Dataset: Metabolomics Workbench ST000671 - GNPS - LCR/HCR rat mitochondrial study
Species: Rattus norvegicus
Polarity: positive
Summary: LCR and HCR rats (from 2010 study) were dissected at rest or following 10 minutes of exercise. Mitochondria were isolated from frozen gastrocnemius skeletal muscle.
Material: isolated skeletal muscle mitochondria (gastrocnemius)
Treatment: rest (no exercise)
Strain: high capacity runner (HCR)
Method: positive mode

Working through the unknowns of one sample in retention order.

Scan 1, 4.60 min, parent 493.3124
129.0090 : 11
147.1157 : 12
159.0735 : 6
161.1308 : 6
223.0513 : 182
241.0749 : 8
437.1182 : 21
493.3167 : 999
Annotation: Tentative composition C26H46NaO7+. This ion alone may not settle the call.

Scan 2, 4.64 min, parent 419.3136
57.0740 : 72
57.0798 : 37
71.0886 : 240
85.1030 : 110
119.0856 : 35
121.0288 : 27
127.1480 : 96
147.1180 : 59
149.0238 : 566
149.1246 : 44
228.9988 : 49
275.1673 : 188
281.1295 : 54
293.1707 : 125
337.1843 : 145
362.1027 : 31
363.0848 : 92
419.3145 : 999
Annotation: Composition C26H43O4+; not identified further. A better scan would help confirm this.

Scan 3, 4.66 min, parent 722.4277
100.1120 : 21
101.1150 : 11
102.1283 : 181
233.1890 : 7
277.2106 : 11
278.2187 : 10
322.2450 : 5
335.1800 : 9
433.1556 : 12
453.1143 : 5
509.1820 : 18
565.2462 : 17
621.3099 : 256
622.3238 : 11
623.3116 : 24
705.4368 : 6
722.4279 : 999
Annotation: Low-mass fragments fit 102.1283 C6H16N+, 100.1120 C6H14N+.

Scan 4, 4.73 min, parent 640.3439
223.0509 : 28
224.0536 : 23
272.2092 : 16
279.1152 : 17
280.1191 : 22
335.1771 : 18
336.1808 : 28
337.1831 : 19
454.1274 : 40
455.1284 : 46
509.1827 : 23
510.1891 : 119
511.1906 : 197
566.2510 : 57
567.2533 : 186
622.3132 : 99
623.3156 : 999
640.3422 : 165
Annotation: Precursor loses NH3 to 623.3156.

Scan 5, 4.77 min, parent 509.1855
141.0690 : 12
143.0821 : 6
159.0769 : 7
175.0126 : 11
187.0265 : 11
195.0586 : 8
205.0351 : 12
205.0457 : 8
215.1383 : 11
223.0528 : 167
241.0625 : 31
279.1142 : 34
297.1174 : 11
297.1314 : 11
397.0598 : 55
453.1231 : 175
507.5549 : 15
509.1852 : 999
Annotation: Likely metal adduct ion.

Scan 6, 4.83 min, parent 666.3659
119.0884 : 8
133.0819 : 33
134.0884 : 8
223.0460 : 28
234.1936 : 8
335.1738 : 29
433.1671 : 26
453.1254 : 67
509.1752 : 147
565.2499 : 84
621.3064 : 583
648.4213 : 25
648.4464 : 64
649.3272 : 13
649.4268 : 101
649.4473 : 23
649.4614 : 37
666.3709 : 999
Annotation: Candidate ion formulas, none certain: C31H56NO14+ (59% of fragment height). Precursor loses C2H7N to 621.3064.

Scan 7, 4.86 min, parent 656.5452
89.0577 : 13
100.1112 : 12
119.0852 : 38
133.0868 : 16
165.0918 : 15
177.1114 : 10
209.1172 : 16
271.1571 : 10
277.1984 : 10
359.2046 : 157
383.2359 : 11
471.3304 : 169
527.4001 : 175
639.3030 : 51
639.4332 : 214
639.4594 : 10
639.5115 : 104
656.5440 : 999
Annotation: Low-mass fragments fit 119.0852 C9H11+, 100.1112 C6H14N+.

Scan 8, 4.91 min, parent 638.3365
377.0889 : 12
453.1199 : 20
479.1748 : 18
509.1817 : 78 C25H35O7P2+
535.2385 : 22
565.2454 : 185 C29H43O7P2+
591.2959 : 17
621.3100 : 999 C33H51O7P2+
638.3332 : 143 precursor
Annotation: Tentative composition C33H54NO7P2+.
Candidates for C33H50O7P2 [M+NH4]+, with the chance of each: CC(C)(C)c1ccc(OP2OCC3(CO2)COP(=O)(Oc2ccc(C(C)(C)C)cc2C(C)(C)C)OC3)c(C(C)(C)C)c1: 0.39; not listed: 0.61

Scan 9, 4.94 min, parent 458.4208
85.1030 : 6
97.0982 : 7
156.1389 : 31 C9H18NO+
174.1433 : 23
174.1516 : 39
325.3091 : 197 C21H41O2+
458.4220 : 999 precursor
Annotation: Ion C27H56NO4+, likely [M+H]+ of C27H55NO4; structure open. Likely class: Fatty Acyls. A better scan would help confirm this.

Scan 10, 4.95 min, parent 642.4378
105.0695 : 73 C8H9+
129.0526 : 21
155.1220 : 42
233.1808 : 59
277.2146 : 77 C18H29O2+
385.2914 : 109 C22H41O5+
505.3566 : 82
519.3198 : 55
519.3392 : 33
568.2526 : 12
607.3755 : 60
623.3989 : 12
625.3245 : 131
625.4105 : 999 C38H57O7+
625.4545 : 61
Annotation: Tentative composition C38H60NO7+.
Candidates for C38H56O7 [M+NH4]+, with the chance of each: CCCCCCCCCCCCCCCC(=O)OCC(O)C1OC(c2ccc(C)cc2)OC2COC(c3ccc(C)cc3)OC21 (in silico): 0.10; not listed: 0.90

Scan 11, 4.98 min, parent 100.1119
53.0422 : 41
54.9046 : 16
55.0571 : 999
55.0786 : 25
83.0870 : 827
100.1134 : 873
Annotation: Composition C6H14N+; not identified further.

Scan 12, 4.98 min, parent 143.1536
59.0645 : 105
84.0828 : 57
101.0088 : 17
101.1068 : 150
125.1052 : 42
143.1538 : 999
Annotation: Ion C8H19N2+, likely [M+H]+ of C8H18N2; structure open.

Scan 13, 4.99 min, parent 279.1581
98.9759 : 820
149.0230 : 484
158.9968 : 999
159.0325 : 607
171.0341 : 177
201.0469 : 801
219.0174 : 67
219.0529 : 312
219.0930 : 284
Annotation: Probably not a sample metabolite as such: calcium adduct ion, CaC10H27N2O4+.

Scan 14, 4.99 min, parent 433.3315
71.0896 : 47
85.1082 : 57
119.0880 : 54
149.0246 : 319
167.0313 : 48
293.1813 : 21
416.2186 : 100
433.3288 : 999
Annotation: Composition C27H45O4+; not identified further. A better scan would help confirm this.

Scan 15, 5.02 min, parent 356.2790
73.0311 : 18
121.0642 : 235 C8H9O+
165.0933 : 37
227.1269 : 999 C12H19O4+
283.1687 : 24
311.1732 : 75
356.2840 : 278
Annotation: [M+NH4]+ of C20H34O4; a weak lead is CC(C)(C)CC(C)(C)c1ccc(OCCOCCOCCO)cc1 or something close to it.
Candidates for C20H34O4 [M+NH4]+, with the chance of each: CC(C)(C)CC(C)(C)c1ccc(OCCOCCOCCO)cc1: 0.37; CCCCCC(C)(C)c1ccc(OCCOCCOCCO)cc1: 0.06; not listed: 0.57

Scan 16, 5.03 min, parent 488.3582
57.0704 : 21 C4H9+
89.0608 : 38
121.0627 : 47
133.0850 : 25
165.0858 : 51
177.1085 : 47
193.1193 : 5
209.1110 : 16
233.1897 : 22 C16H25O+
277.2202 : 49
315.1658 : 26
321.2271 : 52 C16H33O6+
359.2056 : 185 C18H31O7+
417.1434 : 30
418.1645 : 37
471.3345 : 470 C26H47O7+
488.3588 : 999 precursor
Annotation: [M+NH4]+ of C26H46O7; a weak lead is CC(C)(C)CC(C)(C)c1ccc(OCCOCCOCCOCCOCCOCCO)cc1 or something close to it. Likely class: Benzene and substituted derivatives.
Candidates for C26H46O7 [M+NH4]+, with the chance of each: CC(C)(C)CC(C)(C)c1ccc(OCCOCCOCCOCCOCCOCCO)cc1: 0.45; not listed: 0.55

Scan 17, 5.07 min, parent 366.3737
88.1130 : 63 C5H14N+
100.1163 : 12
201.0457 : 11
223.1083 : 62
279.0915 : 167
284.2965 : 393 C18H38NO+
366.3750 : 999 precursor
Annotation: [M+H]+ of C24H47NO; a weak lead is N-cyclohexyloctadecanamide, CCCCCCCCCCCCCCCCCC(=O)NC1CCCCC1 or something close to it.
Candidates for C24H47NO [M+H]+, with the chance of each: N-cyclohexyloctadecanamide, CCCCCCCCCCCCCCCCCC(=O)NC1CCCCC1: 0.51; amylamine-C19:1, CCCCCCCCC=CCCCCCCCCC(=O)NCCCCC: 0.05; not listed: 0.44

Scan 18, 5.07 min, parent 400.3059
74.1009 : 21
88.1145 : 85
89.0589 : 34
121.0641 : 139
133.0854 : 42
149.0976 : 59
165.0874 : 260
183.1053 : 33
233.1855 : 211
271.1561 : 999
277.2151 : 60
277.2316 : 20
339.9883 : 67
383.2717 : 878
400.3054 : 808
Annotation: Composition C22H42NO5+; not identified further. A better scan would help confirm this.

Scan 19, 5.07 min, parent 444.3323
57.0800 : 9
89.0605 : 11
121.0661 : 57
133.0883 : 86
165.0888 : 22
165.0965 : 7
177.1085 : 31
209.1181 : 41 C12H17O3+
233.1858 : 70
277.2104 : 10
315.1813 : 463 C16H27O6+
427.3067 : 617 C24H43O6+
444.3348 : 999 precursor
Annotation: [M+NH4]+ of C24H42O6; a weak lead is CC(C)(C)CC(C)(C)c1ccc(OCCOCCOCCOCCOCCO)cc1 or something close to it. Likely class: Benzene and substituted derivatives.
Candidates for C24H42O6 [M+NH4]+, with the chance of each: CC(C)(C)CC(C)(C)c1ccc(OCCOCCOCCOCCOCCO)cc1: 0.45; not listed: 0.55

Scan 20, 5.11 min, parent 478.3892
88.0725 : 44
88.1118 : 613 C5H14N+
272.2113 : 52
336.1786 : 34
362.0937 : 24
417.1665 : 26
418.1690 : 115
478.3873 : 999 precursor
Annotation: Tentative composition C29H52NO4+. A better scan would help confirm this.

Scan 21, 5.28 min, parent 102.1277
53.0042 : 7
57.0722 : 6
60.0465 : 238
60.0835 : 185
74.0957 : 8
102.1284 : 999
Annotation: Tentative composition C6H16N+. May be an in-source fragment.

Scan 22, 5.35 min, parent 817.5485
100.1131 : 48 C6H14N+
163.1221 : 13
179.1073 : 32 C11H15O2+
179.1264 : 9
217.1586 : 84 C15H21O+
219.1750 : 380 C15H23O+
336.1823 : 13
346.1700 : 69
498.2874 : 23
564.3405 : 173 C33H46N3O5+
576.2676 : 33 C32H38N3O7+
632.3426 : 104
688.3983 : 169 C40H54N3O7+
744.4619 : 146 C44H62N3O7+
772.5219 : 57 C47H70N3O6+
782.5193 : 111
800.5099 : 29
817.5452 : 999 precursor
Annotation: Ion C48H73N4O7+, likely [M+NH4]+ of C48H69N3O7; structure open. Likely class: Benzene and substituted derivatives.
Candidates for C48H69N3O7 [M+NH4]+, with the chance of each: CC(C)(C)c1cc(Cn2c(=O)n(Cc3cc(C(C)(C)C)c(O)c(C(C)(C)C)c3)c(=O)n(C(O)c3cc(C(C)(C)C)c(O)c(C(C)(C)C)c3)c2=O)cc(C(C)(C)C)c1O (in silico): 0.12; CC(C)(C)c1cc(Cn2c(=O)n(Cc3cc(C(C)(C)C)c(O)c(C(C)(C)C)c3)c(=O)n(Cc3cc(C(C)(C)C)c(O)c(C(C)(C)CO)c3)c2=O)cc(C(C)(C)C)c1O (in silico): 0.04; not listed: 0.84

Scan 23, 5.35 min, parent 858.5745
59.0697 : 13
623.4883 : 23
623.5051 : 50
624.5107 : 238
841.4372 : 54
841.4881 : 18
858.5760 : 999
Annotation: Tentative composition C50H76N5O7+. This ion alone may not settle the call.

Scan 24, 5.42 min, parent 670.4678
119.0855 : 208 C9H11+
133.0673 : 15
239.2340 : 12
267.2672 : 12
385.2893 : 27
413.3212 : 26
515.3660 : 12
519.3691 : 27
533.3420 : 17
533.3795 : 34
533.3972 : 26
635.4270 : 19
653.4407 : 999 C40H61O7+
670.4657 : 751 precursor
Annotation: Ion C40H64NO7+, likely [M+NH4]+ of C40H60O7; structure open.
Candidates for C40H60O7 [M+NH4]+, with the chance of each: CCCCCCCCCCCCCCCCCC(=O)OCC(O)C1OC(c2ccc(C)cc2)OC2COC(c3ccc(C)cc3)OC21: 0.30; CCCCCCCCCCCCCCCCCC(=O)OCC(O)C1OC(c2ccc(C)c(C)c2)OC2COC(c3ccccc3)OC21 (in silico): 0.03; CCCCCCCCCCCCCCCC(=O)OCC(O)C1OC(c2ccc(CC)cc2)OC2COC(c3ccc(CC)cc3)OC21 (in silico): 0.03; not listed: 0.64

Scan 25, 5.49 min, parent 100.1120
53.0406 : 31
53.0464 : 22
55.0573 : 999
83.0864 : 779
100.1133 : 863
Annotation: Composition C6H14N+; not identified further.
